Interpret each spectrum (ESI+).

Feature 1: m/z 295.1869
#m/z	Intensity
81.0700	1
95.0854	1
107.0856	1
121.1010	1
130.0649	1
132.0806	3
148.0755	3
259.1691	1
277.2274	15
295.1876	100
Small ions: 95.0854 C7H11+, 81.0700 C6H9+. Formula: undetermined. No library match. Elutes at 4.8 min.

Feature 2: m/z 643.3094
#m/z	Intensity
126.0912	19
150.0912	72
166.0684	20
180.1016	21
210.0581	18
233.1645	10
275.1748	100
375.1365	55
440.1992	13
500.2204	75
Small ions: 150.0912 C9H12NO+, 126.0912 C7H12NO+. Formula: undetermined. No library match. Elutes at 4.9 min.

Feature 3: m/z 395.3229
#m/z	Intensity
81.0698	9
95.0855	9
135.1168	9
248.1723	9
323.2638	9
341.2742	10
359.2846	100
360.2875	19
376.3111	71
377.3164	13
Small ions: 135.1168 C10H15+, 95.0855 C7H11+, 81.0698 C6H9+. Formula: undetermined. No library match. Elutes at 4.9 min.

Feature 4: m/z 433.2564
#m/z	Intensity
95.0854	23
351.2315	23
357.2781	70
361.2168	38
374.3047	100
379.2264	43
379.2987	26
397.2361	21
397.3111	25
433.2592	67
Best ion formula, uncertain: C25H37O6+. Estimated probability 0.64. Elutes at 5.0 min.
Annotated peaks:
95.0854 = C7H11+
351.2315 = C24H31O2+ (CH6O4 lost)
361.2168 = C25H29O2+ (H8O4 lost)
379.2264 = C25H31O3+ (3 H2O lost)
397.2361 = C25H33O4+ (2 H2O lost)
433.2592 = C25H37O6+ precursor

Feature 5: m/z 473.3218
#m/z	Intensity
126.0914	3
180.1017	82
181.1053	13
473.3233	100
Composition C27H46NaO5+; not identified further. This ion alone may not settle the call. Elutes at 5.0 min.

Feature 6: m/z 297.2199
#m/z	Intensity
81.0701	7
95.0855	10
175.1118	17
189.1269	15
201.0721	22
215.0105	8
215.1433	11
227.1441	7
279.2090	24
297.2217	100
Composition C21H29O+; not identified further. Estimated probability 0.99. Elutes at 5.3 min.
Annotated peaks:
81.0701 = C6H9+
95.0855 = C7H11+
175.1118 = C12H15O+
189.1269 = C13H17O+
215.1433 = C15H19O+ (C6H10 lost)
297.2217 = C21H29O+ precursor

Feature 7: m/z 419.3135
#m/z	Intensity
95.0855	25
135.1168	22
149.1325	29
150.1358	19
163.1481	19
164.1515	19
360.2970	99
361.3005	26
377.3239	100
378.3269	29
Best ion formula, uncertain: C26H43O4+. Some main peaks are unassigned, so the spectrum may be mixed. Elutes at 5.3 min.

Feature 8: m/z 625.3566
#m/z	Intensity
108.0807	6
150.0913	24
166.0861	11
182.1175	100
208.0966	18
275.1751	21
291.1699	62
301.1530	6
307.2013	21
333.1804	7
Best ion formula, uncertain: C34H49N4O7+. Estimated probability 0.69. Elutes at 5.4 min.
Annotated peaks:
108.0807 = C7H10N+
150.0913 = C9H12NO+
166.0861 = C9H12NO2+
182.1175 = C10H16NO2+
208.0966 = C11H14NO3+
275.1751 = C16H23N2O2+
291.1699 = C16H23N2O3+
307.2013 = C17H27N2O3+
333.1804 = C18H25N2O4+

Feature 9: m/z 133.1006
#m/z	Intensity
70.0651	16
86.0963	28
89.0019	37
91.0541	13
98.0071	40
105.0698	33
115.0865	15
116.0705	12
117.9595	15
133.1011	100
Losses from the precursor: C2H4 to 105.0698, C3H6 to 91.0541. Small ions: 105.0698 C8H9+, 91.0541 C7H7+. Often a marker: 91.0541 (benzyl or tropylium); isomers are possible. Formula: undetermined. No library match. Elutes at 5.5 min.

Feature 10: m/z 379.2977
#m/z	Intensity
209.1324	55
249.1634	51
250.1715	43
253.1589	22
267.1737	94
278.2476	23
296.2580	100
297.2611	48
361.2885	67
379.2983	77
Losses from the precursor: H2O to 361.2885. Formula: undetermined. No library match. Elutes at 5.5 min.

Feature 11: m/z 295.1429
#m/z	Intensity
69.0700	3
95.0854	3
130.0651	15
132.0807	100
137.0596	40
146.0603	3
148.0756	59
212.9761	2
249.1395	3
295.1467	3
Best ion formula, uncertain: C18H19N2O2+. Estimated probability 0.66. Elutes at 5.6 min.
Annotated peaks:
130.0651 = C9H8N+
132.0807 = C9H10N+
137.0596 = C8H9O2+
148.0756 = C9H10NO+
295.1467 = C18H19N2O2+ precursor

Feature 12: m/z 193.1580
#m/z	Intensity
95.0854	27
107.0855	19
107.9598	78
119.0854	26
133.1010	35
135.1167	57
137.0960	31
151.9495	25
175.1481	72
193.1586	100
Composition C13H21O+; not identified further. Estimated probability 1.00. Elutes at 5.6 min.
Annotated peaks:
95.0854 = C7H11+ (C6H10O lost)
107.0855 = C8H11+ (C5H10O lost)
119.0854 = C9H11+ (C4H10O lost)
133.1010 = C10H13+ (C3H8O lost)
135.1167 = C10H15+ (C3H6O lost)
137.0960 = C9H13O+ (C4H8 lost)
175.1481 = C13H19+ (H2O lost)
193.1586 = C13H21O+ precursor

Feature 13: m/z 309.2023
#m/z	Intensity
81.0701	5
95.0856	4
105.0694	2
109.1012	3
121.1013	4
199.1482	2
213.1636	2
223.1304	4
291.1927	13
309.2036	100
Ion C16H30NaO4+, likely [M+Na]+ of C16H30O4; structure open. Estimated probability 0.75. Elutes at 5.6 min.
Annotated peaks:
81.0701 = C6H9+
95.0856 = C7H11+
105.0694 = C8H9+
109.1012 = C8H13+
121.1013 = C9H13+
199.1482 = C15H19+
213.1636 = C16H21+ (H9NaO4 lost)
223.1304 = C11H20NaO3+ (C5H10O lost)
291.1927 = C16H28NaO3+ (H2O lost)
309.2036 = C16H30NaO4+ precursor

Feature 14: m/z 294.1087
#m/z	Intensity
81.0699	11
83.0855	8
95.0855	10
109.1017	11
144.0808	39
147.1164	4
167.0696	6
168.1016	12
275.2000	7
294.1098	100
Tentative formulas, best first: C11H21NO6P+ (83% of fragment height). The first would be C11H20NO6P as [M+H]+. If C11H21NO6P+: fragment formulas: 168.1016 C9H14NO2+, 167.0696 C9H11O3+, 147.1164 C11H15+, 144.0808 C10H10N+, 109.1017 C8H13+, 95.0855 C7H11+, 83.0855 C6H11+, 81.0699 C6H9+. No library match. Elutes at 5.6 min.

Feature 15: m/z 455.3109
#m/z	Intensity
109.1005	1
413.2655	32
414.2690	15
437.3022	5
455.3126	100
Best ion formula, uncertain: C27H44NaO4+. This ion alone may not settle the call. Estimated probability 0.61. Elutes at 5.7 min.
Annotated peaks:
413.2655 = C24H38NaO4+ (C3H6 lost)
437.3022 = C27H42NaO3+ (H2O lost)
455.3126 = C27H44NaO4+ precursor

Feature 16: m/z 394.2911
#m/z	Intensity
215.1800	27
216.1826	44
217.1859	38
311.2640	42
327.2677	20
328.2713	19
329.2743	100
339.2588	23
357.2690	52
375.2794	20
Formula: undetermined. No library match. Elutes at 5.7 min.

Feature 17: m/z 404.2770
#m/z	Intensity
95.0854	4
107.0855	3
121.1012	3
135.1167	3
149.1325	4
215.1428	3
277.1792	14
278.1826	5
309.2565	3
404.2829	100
Small ions: 149.1325 C11H17+, 135.1167 C10H15+, 121.1012 C9H13+, 107.0855 C8H11+, 95.0854 C7H11+. Formula: undetermined. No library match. Elutes at 5.8 min.

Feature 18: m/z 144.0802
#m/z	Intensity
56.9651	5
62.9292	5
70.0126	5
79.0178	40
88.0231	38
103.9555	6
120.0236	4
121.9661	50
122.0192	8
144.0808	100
Best ion formula, uncertain: C10H10N+. This spectrum alone may not be enough to confirm it. Some main peaks are unassigned, so the spectrum may be mixed. Elutes at 5.9 min.

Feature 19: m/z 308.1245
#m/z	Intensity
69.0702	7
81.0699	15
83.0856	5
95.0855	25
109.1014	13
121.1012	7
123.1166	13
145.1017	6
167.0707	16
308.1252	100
Likely Piperine, O=C(C=CC=Cc1ccc2c(c1)OCO2)N1CCCCC1 (C17H19NO3, [M+Na]+). Likely class: Benzodioxoles. This ion alone may not settle the call. Estimated probability 0.86. Elutes at 6.1 min.
Annotated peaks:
69.0702 = C5H9+
81.0699 = C6H9+
83.0856 = C6H11+
95.0855 = C7H11+
109.1014 = C8H13+
121.1012 = C9H13+
123.1166 = C9H15+
145.1017 = C11H13+
167.0707 = C9H11O3+
308.1252 = C17H19NNaO3+ precursor

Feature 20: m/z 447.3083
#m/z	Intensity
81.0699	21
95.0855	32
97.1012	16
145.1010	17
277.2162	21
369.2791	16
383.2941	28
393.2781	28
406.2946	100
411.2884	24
Best ion formula, uncertain: C27H43O5+. Estimated probability 0.87. Elutes at 6.1 min.
Annotated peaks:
81.0699 = C6H9+
95.0855 = C7H11+
97.1012 = C7H13+
145.1010 = C11H13+
277.2162 = C18H29O2+
369.2791 = C25H37O2+ (C2H6O3 lost)
383.2941 = C26H39O2+ (CH2O2 + H2O lost)
393.2781 = C27H37O2+ (3 H2O lost)
411.2884 = C27H39O3+ (2 H2O lost)

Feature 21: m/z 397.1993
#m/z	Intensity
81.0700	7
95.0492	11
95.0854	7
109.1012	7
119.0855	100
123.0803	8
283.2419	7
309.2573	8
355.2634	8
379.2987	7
Best ion formula, uncertain: C24H29O5+. Estimated probability 0.66. Elutes at 6.3 min.
Annotated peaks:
81.0700 = C6H9+
95.0492 = C6H7O+
95.0854 = C7H11+
109.1012 = C8H13+
119.0855 = C9H11+
123.0803 = C8H11O+

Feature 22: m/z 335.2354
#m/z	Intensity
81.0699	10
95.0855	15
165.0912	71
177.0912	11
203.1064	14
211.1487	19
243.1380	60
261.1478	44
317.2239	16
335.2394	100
Small ions: 95.0855 C7H11+, 81.0699 C6H9+. Formula: undetermined. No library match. Elutes at 6.3 min.

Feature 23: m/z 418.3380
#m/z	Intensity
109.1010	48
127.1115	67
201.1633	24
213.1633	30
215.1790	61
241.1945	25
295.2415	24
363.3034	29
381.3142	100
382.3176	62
Composition C27H45O3+; not identified further. What was isolated is the M+1 isotope of that ion. Estimated probability 0.97. Elutes at 6.4 min.

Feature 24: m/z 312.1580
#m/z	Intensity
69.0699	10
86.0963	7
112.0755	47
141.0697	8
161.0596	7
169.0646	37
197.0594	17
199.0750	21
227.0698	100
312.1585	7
Likely Piperettine, O=C(C=CC=CC=Cc1ccc2c(c1)OCO2)N1CCCCC1 (C19H21NO3, [M+H]+). Likely class: Benzodioxoles. Estimated probability 0.72. Elutes at 6.5 min.
Annotated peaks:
69.0699 = C5H9+
86.0963 = C5H12N+
112.0755 = C6H10NO+
141.0697 = C11H9+
161.0596 = C10H9O2+
169.0646 = C12H9O+
197.0594 = C13H9O2+
199.0750 = C13H11O2+
227.0698 = C14H11O3+ (C5H11N lost)
312.1585 = C19H22NO3+ precursor
Ranked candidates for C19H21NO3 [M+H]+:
Piperettine, O=C(C=CC=CC=Cc1ccc2c(c1)OCO2)N1CCCCC1, p=72%
not listed, p=28%

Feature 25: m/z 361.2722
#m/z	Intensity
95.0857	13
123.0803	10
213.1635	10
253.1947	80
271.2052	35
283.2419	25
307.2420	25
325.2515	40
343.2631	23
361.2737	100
Composition C23H37O3+; not identified further. Likely class: Steroids and steroid derivatives. Estimated probability 0.99. Elutes at 6.5 min.
Annotated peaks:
95.0857 = C7H11+
123.0803 = C8H11O+
213.1635 = C16H21+
271.2052 = C19H27O+ (C4H10O2 lost)
283.2419 = C21H31+ (C2H6O3 lost)
307.2420 = C23H31+ (3 H2O lost)
325.2515 = C23H33O+ (2 H2O lost)
343.2631 = C23H35O2+ (H2O lost)
361.2737 = C23H37O3+ precursor

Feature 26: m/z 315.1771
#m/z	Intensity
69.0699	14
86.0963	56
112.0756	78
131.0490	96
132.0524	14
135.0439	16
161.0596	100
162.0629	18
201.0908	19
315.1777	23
Composition C19H24NO3+; not identified further. Likely class: Benzodioxoles. What was isolated is the M+1 isotope of that ion. Estimated probability 0.94. Elutes at 6.5 min.

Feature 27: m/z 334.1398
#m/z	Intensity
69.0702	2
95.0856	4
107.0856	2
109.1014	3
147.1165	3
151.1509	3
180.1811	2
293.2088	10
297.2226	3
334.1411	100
Composition C19H21NNaO3+; not identified further. This ion alone may not settle the call. Elutes at 6.5 min.

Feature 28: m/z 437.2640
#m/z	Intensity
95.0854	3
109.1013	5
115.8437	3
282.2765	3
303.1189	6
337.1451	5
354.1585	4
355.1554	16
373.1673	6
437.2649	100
Best ion formula, uncertain: C21H42O7P+. Elutes at 6.8 min.

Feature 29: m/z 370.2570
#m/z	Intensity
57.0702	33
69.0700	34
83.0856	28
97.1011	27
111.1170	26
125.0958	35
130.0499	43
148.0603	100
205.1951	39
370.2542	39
Best ion formula, uncertain: C20H36NO5+. This ion alone may not settle the call. Estimated probability 0.69. Elutes at 6.8 min.
Annotated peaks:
57.0702 = C4H9+
69.0700 = C5H9+
83.0856 = C6H11+
97.1011 = C7H13+
111.1170 = C8H15+
125.0958 = C8H13O+
130.0499 = C5H8NO3+
148.0603 = C5H10NO4+
205.1951 = C15H25+
370.2542 = C20H36NO5+ precursor

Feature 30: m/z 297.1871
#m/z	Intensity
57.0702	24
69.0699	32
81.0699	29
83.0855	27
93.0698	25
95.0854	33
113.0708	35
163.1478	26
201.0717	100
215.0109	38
Small ions: 163.1478 C12H19+, 95.0854 C7H11+, 93.0698 C7H9+, 83.0855 C6H11+, 81.0699 C6H9+, 69.0699 C5H9+, 57.0702 C4H9+. Formula: undetermined. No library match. Elutes at 6.8 min.

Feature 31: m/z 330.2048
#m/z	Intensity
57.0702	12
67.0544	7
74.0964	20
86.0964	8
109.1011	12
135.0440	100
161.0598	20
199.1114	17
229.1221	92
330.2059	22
Tentatively Retrofractamide C, CC(C)CNC(=O)C=CCCCCC=Cc1ccc2c(c1)OCO2 or a related isomer (C20H27NO3, [M+H]+). Likely class: Benzodioxoles. Estimated probability 0.51. Elutes at 6.9 min.
Annotated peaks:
57.0702 = C4H9+
67.0544 = C5H7+
74.0964 = C4H12N+
86.0964 = C5H12N+
109.1011 = C8H13+
135.0440 = C8H7O2+
161.0598 = C10H9O2+
199.1114 = C14H15O+
229.1221 = C15H17O2+
330.2059 = C20H28NO3+ precursor
Ranked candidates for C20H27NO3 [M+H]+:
Retrofractamide C, CC(C)CNC(=O)C=CCCCCC=Cc1ccc2c(c1)OCO2, p=28%
CCC(C)NC(=O)C=CCCCCC=Cc1ccc2c(c1)OCO2 (in silico), p=6%
not listed, p=66%

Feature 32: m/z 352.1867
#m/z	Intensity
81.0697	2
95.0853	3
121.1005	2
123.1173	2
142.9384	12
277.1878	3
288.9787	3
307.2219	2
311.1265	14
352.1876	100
Composition C20H27NNaO3+; not identified further. This ion alone may not settle the call. Elutes at 7.0 min.

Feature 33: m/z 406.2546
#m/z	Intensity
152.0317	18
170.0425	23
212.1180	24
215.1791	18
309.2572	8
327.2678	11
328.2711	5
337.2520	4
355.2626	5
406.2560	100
Composition C21H37NNaO5+; not identified further. Likely class: Carboxylic acids and derivatives. This ion alone may not settle the call. Estimated probability 0.97. Elutes at 7.0 min.
Annotated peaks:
152.0317 = C5H7NNaO3+
170.0425 = C5H9NNaO4+
215.1791 = C16H23+
406.2560 = C21H37NNaO5+ precursor

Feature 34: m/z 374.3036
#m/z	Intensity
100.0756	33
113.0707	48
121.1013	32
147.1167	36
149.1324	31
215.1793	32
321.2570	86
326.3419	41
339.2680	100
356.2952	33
Best ion formula, uncertain: C24H40NO2+. Likely class: Steroids and steroid derivatives. Estimated probability 0.89. Elutes at 7.0 min.
Annotated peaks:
100.0756 = C5H10NO+
121.1013 = C9H13+
147.1167 = C11H15+
149.1324 = C11H17+
215.1793 = C16H23+
321.2570 = C24H33+ (2 H2O + NH3 lost)
339.2680 = C24H35O+ (H2O + NH3 lost)
356.2952 = C24H38NO+ (H2O lost)
Ranked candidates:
CC(CCC(N)=O)C1CCC2C3CC=C4CC(O)CCC4(C)C3CCC12C as [M+H]+, p=21%
CC(CCC(=O)O)C1CCC2C3CCC4CC(N)CCC4(C)C3CC(O)C12C as [M+H-H2O]+, p=12%
CC(CCC(N)=O)C1CCC2C3CCC4CC(O)CCC4(C)C3CC(O)C12C as [M+H-H2O]+, p=10%
not listed, p=57%

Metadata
Sample origin: Felis chaus
MS platform: Q Exactive
Study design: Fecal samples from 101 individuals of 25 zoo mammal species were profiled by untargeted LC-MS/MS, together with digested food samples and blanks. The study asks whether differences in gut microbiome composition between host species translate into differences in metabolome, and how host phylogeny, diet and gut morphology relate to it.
Sample metadata: extract: 50% methanol; material: feces; method: LC-MS/MS, Q Exactive, DDA
Project: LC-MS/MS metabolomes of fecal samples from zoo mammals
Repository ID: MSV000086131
